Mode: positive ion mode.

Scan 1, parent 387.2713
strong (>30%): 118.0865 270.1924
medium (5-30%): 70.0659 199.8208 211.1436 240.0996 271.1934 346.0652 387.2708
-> Best ion formula, uncertain: C17H35N6O4+. Estimated probability 0.64. RT = 42 s.
Peaks:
- 387.2708 C17H35N6O4+ precursor
- 270.1924 C12H24N5O2+ (loss of C5H11NO2)
- 211.1436 C11H19N2O2+ (loss of C6H16N4O2)
- 118.0865 C5H12NO2+
- 70.0659 C4H8N+

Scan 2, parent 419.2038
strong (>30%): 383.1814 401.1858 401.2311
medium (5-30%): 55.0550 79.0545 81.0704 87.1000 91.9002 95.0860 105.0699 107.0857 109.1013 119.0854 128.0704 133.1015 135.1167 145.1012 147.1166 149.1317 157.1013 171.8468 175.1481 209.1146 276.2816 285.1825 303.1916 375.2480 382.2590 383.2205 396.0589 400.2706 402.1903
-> By mass alone: 157.1013 C12H13+, 147.1166 C11H15+, 145.1012 C11H13+, 135.1167 C10H15+, 133.1015 C10H13+, 128.0704 C6H10NO2+, 119.0854 C9H11+, 109.1013 C8H13+, 107.0857 C8H11+, 105.0699 C8H9+, 95.0860 C7H11+, 81.0704 C6H9+, 79.0545 C6H7+. No confident formula. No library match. RT = 273 s

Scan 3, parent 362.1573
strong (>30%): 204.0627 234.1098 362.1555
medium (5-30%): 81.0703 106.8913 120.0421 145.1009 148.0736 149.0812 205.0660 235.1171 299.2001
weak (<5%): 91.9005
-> Best ion formula, uncertain: C17H25NNaO6+. Estimated probability 0.80. RT = 207 s.
Peaks:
- 362.1555 C17H25NNaO6+ precursor
- 235.1171 C10H19O6+ (loss of C7H6NNa)
- 234.1098 C11H17NNaO3+ (loss of C6H8O3)
- 204.0627 C9H11NNaO3+ (loss of C8H14O3)
- 149.0812 C6H13O4+
- 148.0736 C7H11NNaO+
- 145.1009 C11H13+
- 120.0421 C5H7NNaO+
- 81.0703 C6H9+

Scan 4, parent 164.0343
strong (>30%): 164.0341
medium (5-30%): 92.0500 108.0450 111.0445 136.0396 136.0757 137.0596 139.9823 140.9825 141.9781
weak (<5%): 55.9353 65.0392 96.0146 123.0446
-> Neutral losses: CO to 136.0396. By mass alone: 108.0450 C6H6NO+, 92.0500 C6H6N+. No confident formula. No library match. RT = 64 s

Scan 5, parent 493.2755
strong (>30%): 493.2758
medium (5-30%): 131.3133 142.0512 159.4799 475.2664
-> Best ion formula, uncertain: C25H42NaO8+. A better scan would help confirm this. RT = 312 s

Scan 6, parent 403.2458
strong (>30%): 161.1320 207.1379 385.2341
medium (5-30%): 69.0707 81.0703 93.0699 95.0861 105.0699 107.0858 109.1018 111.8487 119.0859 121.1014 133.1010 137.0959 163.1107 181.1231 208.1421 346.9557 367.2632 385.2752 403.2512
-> By mass alone: 161.1320 C12H17+, 137.0959 C9H13O+, 133.1010 C10H13+, 121.1014 C9H13+, 119.0859 C9H11+, 109.1018 C8H13+, 107.0858 C8H11+, 105.0699 C8H9+, 95.0861 C7H11+, 93.0699 C7H9+, 81.0703 C6H9+. Formula candidates: C22H36NaO5+ 0.08. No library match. RT = 320 s

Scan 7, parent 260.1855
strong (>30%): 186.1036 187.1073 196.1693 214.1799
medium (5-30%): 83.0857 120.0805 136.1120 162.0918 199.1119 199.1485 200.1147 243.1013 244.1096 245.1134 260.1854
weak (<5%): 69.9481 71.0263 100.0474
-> Composition C13H26NO4+; not identified further. Likely class: Carboxylic acids and derivatives. Estimated probability 1.00. RT = 193 s.
Peaks:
- 260.1854 C13H26NO4+ precursor
- 214.1799 C12H24NO2+ (loss of CH2O2)
- 196.1693 C12H22NO+ (loss of CH2O2 + H2O)
- 162.0918 C10H12NO+ (loss of C3H14O3)
- 136.1120 C9H14N+ (loss of C4H12O4)
- 120.0805 C8H10N+ (loss of C5H16O4)
- 83.0857 C6H11+ (loss of C7H15NO4)

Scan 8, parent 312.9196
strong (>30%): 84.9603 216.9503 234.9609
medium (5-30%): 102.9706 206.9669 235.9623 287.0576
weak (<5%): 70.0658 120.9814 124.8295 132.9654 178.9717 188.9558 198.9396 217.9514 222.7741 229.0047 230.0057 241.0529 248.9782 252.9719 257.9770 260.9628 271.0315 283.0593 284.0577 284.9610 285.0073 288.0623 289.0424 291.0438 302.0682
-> Reads as inorganic or metal-containing ion. Estimated probability 0.80. RT = 15 s

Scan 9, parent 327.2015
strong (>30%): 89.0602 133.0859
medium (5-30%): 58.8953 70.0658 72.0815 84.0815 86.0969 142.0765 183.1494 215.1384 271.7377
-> By mass alone: 133.0859 C6H13O3+, 89.0602 C4H9O2+, 86.0969 C5H12N+. No confident formula. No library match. RT = 134 s

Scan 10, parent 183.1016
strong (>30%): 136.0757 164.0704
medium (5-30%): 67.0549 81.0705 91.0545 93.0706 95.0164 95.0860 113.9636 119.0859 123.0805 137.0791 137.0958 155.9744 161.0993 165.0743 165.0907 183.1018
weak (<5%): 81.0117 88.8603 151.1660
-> Best ion formula, uncertain: C10H15O3+. Much of the strong signal is not assigned to this ion. RT = 207 s

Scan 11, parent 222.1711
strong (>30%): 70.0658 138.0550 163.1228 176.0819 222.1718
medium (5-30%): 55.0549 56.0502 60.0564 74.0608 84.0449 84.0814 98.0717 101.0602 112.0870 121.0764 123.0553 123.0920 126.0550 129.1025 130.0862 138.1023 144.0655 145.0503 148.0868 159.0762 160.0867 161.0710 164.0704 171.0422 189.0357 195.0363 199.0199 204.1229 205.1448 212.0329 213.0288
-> Composition C11H20N5+; not identified further. A better scan would help confirm this. RT = 21 s

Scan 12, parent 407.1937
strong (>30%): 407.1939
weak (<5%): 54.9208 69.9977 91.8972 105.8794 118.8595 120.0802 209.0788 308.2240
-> Composition C22H28N2NaO4+; not identified further. This ion alone may not settle the call. RT = 211 s

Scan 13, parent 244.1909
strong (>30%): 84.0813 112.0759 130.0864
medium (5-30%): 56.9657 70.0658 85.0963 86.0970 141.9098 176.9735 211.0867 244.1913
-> C13H26NO3+; most likely C13H25NO3 as [M+H]+. No structure assigned. Estimated probability 0.88. RT = 172 s.
Peaks:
- 244.1913 C13H26NO3+ precursor
- 130.0864 C6H12NO2+ (loss of C7H14O)
- 112.0759 C6H10NO+ (loss of C7H16O2)
- 86.0970 C5H12N+ (loss of C8H14O3)
- 84.0813 C5H10N+ (loss of C8H16O3)
- 70.0658 C4H8N+ (loss of C9H18O3)

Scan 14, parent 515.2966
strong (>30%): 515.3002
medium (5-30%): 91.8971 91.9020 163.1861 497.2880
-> Best ion formula, uncertain: C28H44NaO7+. A better scan would help confirm this. RT = 282 s

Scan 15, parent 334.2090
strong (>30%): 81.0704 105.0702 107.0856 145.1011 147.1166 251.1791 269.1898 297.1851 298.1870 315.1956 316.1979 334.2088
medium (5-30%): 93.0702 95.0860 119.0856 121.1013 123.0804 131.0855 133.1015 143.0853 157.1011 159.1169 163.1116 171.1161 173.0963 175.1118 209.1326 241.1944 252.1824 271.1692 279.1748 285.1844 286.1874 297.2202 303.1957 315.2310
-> C20H29O4+; most likely C20H28O4 as [M+H]+. No structure assigned. The selected precursor is its M+1 isotope peak. Estimated probability 0.81. RT = 227 s

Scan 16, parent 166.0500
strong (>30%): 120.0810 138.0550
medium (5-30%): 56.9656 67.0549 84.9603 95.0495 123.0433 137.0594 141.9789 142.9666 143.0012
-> Composition C8H8NO3+; not identified further. A better scan would help confirm this. Much of the strong signal is not assigned to this ion. RT = 72 s

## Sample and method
Organism or sample type: Rattus norvegicus
MS platform: Q Exactive
Preparation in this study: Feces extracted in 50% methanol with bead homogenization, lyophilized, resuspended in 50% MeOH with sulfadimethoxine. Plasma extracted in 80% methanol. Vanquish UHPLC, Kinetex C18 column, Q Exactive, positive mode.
Extract: methanol-water methanol-water (1:1)
Method: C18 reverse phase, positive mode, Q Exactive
Material: feces
Treatment: control diet
Strain: Sprague Dawley
Latitude and longitude as deposited: 42.06 N, 87.67 W
Time: time point 3
Sleep: sleep deprivation
Project: ONR Primary - Stool and Plasma
Tags: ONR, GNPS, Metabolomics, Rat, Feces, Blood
